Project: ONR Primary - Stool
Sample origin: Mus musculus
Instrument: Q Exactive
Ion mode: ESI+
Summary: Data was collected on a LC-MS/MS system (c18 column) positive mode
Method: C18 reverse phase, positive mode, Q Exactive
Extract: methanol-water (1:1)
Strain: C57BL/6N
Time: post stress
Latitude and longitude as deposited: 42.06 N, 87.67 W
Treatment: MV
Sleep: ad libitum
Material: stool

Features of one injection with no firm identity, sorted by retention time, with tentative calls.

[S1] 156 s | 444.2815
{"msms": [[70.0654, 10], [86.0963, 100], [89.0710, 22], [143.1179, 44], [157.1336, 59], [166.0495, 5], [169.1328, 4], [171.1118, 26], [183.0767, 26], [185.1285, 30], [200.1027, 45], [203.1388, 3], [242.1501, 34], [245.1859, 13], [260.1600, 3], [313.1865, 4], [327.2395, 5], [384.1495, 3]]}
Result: Best ion formula, uncertain: C20H38N5O6+. (p = 0.56).
Annotated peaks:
  m/z 70.0654 C4H8N+
  m/z 86.0963 C5H12N+
  m/z 89.0710 C3H9N2O+
  m/z 143.1179 C7H15N2O+
  m/z 157.1336 C8H17N2O+
  m/z 166.0495 C8H8NO3+
  m/z 171.1118 C8H15N2O2+
  m/z 183.0767 C8H11N2O3+
  m/z 185.1285 C9H17N2O2+
  m/z 200.1027 C8H14N3O3+
  m/z 242.1501 C11H20N3O3+
  m/z 245.1859 C12H25N2O3+ loss of C8H13N3O3
  m/z 327.2395 C16H31N4O3+ loss of C4H7NO3
Possible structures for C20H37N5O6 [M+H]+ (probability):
  CCC(C)C(NC(=O)CNC(=O)C(C)N)C(=O)NC(CC(C)C)C(=O)NC(C)C(=O)O: 6%
  CCC(C)C(NC(=O)C(C)NC(=O)CNC(=O)C(C)N)C(=O)NC(CC(C)C)C(=O)O: 5%
  CCC(C)C(N)C(=O)NCC(=O)NC(C)C(=O)NC(C)C(=O)NC(C(=O)O)C(C)CC (in silico): 3%
  other: 86%

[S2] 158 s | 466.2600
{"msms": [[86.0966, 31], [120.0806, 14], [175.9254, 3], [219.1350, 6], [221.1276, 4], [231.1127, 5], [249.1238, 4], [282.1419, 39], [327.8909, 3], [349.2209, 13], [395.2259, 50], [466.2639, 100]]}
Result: Small ions: 120.0806 C8H10N+, 86.0966 C5H12N+.

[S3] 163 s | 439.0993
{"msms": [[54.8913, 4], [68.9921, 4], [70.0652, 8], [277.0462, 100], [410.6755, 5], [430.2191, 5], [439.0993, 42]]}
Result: Ion C21H20NaO9+, likely [M+Na]+ of C21H20O9; structure open. (p = 0.70).
Annotated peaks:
  m/z 277.0462 C15H10NaO4+ loss of C6H10O5
  m/z 439.0993 C21H20NaO9+ precursor
Possible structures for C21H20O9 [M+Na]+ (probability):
  Daidzin, O=c1c(-c2ccc(O)cc2)coc2cc(OC3OC(CO)C(O)C(O)C3O)ccc12: 46%
  other: 54%
